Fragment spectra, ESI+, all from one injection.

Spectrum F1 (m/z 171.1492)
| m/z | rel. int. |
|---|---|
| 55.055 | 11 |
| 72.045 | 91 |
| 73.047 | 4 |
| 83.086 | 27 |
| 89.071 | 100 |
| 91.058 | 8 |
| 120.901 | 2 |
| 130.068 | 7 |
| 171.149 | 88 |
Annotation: Ion C9H19N2O+, likely [M+H]+ of C9H18N2O; structure open. Elutes at 4 s.
Fragment ions: 171.149 C9H19N2O+ (precursor); 89.071 C3H9N2O+ loss of C6H10; 83.086 C6H11+ loss of C3H8N2O; 72.045 C3H6NO+ loss of C6H13N; 55.055 C4H7+ loss of C5H12N2O
Possible structures for C9H18N2O [M+H]+ (probability): 3-Cyclohexyl-1,1-dimethylurea, CN(C)C(=O)NC1CCCCC1, p=0.14; not listed, p=0.86

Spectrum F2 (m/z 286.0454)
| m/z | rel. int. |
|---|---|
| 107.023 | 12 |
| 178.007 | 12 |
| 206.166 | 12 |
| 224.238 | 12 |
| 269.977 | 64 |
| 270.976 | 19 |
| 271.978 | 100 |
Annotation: Likely inorganic or metal-containing ion. This scan alone may not settle the call. Elutes at 5 s.

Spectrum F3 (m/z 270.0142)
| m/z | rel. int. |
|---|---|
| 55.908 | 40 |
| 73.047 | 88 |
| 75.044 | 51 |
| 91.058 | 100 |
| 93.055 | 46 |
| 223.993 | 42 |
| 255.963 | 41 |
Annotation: Likely siloxane background ion. This scan alone may not settle the call. Elutes at 5 s.

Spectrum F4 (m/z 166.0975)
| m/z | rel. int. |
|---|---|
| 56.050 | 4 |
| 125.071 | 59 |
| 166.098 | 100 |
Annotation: Ion formula C8H12N3O+; adduct and structure open. This scan alone may not settle the call. Elutes at 6 s.
Fragment ions: 166.098 C8H12N3O+ (precursor); 125.071 C6H9N2O+ loss of C2H3N; 56.050 C3H6N+ loss of C5H6N2O

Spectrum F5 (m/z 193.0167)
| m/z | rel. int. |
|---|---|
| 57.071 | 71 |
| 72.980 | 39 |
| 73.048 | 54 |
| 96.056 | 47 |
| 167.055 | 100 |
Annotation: Likely siloxane background ion. This scan alone may not settle the call. Elutes at 7 s.

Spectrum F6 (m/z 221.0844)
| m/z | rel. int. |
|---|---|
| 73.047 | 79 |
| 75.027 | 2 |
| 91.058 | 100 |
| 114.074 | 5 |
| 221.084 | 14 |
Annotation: Likely metal adduct ion. Elutes at 8 s.

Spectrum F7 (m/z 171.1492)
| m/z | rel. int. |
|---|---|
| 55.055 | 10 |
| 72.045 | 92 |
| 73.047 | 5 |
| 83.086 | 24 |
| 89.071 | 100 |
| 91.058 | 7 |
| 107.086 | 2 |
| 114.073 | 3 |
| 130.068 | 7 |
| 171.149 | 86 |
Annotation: Ion C9H19N2O+, likely [M+H]+ of C9H18N2O; structure open. Elutes at 9 s.
Fragment ions: 171.149 C9H19N2O+ (precursor); 89.071 C3H9N2O+ loss of C6H10; 83.086 C6H11+ loss of C3H8N2O; 72.045 C3H6NO+ loss of C6H13N; 55.055 C4H7+ loss of C5H12N2O
Possible structures for C9H18N2O [M+H]+ (probability): 3-Cyclohexyl-1,1-dimethylurea, CN(C)C(=O)NC1CCCCC1, p=0.14; not listed, p=0.86

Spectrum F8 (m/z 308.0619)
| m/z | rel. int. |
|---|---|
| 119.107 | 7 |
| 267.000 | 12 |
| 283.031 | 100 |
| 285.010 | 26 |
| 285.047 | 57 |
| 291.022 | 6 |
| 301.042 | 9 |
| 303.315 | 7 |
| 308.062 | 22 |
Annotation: Likely metal adduct ion. Elutes at 10 s.

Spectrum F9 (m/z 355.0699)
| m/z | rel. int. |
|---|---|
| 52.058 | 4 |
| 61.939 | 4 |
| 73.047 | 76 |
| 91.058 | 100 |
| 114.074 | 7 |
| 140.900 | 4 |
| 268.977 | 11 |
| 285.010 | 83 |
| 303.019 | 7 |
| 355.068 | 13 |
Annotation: Likely siloxane background ion. Elutes at 10 s.

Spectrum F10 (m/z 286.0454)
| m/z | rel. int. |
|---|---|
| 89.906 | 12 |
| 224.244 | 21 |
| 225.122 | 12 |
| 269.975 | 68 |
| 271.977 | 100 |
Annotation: Likely inorganic or metal-containing ion. Elutes at 11 s.

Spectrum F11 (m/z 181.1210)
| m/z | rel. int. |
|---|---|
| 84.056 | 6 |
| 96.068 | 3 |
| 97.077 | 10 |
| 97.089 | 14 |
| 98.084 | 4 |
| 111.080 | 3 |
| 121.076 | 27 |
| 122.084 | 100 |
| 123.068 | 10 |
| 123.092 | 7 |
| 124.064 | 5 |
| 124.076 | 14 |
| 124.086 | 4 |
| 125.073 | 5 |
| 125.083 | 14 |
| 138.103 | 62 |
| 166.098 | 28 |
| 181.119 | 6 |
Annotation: Small ions: 166.098 C8H12N3O+, 138.103 C7H12N3+, 125.083 C5H9N4+, 124.076 C7H10NO+, 123.092 C7H11N2+, 121.076 C7H9N2+, 84.056 C3H6N3+. Elutes at 11 s.

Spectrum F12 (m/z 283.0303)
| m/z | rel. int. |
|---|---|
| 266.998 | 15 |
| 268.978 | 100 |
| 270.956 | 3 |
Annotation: Likely inorganic or metal-containing ion. Elutes at 13 s.

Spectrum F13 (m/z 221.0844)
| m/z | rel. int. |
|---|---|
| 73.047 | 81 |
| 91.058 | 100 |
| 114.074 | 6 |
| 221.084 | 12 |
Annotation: Likely metal adduct ion. Elutes at 14 s.

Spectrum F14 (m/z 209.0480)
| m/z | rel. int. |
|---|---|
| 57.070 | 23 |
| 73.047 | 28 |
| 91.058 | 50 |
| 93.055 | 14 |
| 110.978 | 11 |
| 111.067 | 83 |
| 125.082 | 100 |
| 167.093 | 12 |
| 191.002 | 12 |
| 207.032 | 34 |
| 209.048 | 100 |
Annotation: Likely metal adduct ion. This scan alone may not settle the call. Elutes at 14 s.

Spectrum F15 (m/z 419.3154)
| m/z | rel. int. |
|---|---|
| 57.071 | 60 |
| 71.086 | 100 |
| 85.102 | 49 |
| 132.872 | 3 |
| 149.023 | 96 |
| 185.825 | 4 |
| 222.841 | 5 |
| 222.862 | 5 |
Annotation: Ion C26H43O4+, likely [M+H]+ of C26H42O4; structure open. Elutes at 15 s.
Fragment ions: 149.023 C8H5O3+; 85.102 C6H13+; 71.086 C5H11+; 57.071 C4H9+
Possible structures for C26H42O4 [M+H]+ (probability): Diisononyl phthalate, CC(C)CCCCCCOC(=O)c1ccccc1C(=O)OCCCCCCC(C)C, p=0.30; Bis(3,5,5-trimethylhexyl) phthalate, CC(CCOC(=O)c1ccccc1C(=O)OCCC(C)CC(C)(C)C)CC(C)(C)C, p=0.05; bis(2,4-dimethylheptyl) benzene-1,2-dicarboxylate, CCCC(C)CC(C)COC(=O)c1ccccc1C(=O)OCC(C)CC(C)CCC, p=0.03; not listed, p=0.62

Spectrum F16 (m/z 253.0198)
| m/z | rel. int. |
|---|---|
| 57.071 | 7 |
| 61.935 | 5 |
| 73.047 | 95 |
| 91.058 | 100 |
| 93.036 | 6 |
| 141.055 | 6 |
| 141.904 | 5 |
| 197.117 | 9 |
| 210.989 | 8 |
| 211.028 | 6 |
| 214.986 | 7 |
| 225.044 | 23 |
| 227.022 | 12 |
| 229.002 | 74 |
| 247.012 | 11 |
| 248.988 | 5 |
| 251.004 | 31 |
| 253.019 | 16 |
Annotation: Likely iron adduct ion: FeC7H17O4S+. Elutes at 15 s.

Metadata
Source given for the study: environmental samples
MS platform: Q Exactive HF
Preparation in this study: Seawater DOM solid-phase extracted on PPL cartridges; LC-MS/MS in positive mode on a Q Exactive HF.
Run details: setting: incubation experiment E3; material: seawater dissolved organic matter; method: LC-MS/MS positive mode, Q Exactive HF; extract: PPL solid-phase extraction
Study: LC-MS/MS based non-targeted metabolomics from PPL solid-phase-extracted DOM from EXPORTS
Tags: DOM, LC-MS/MS
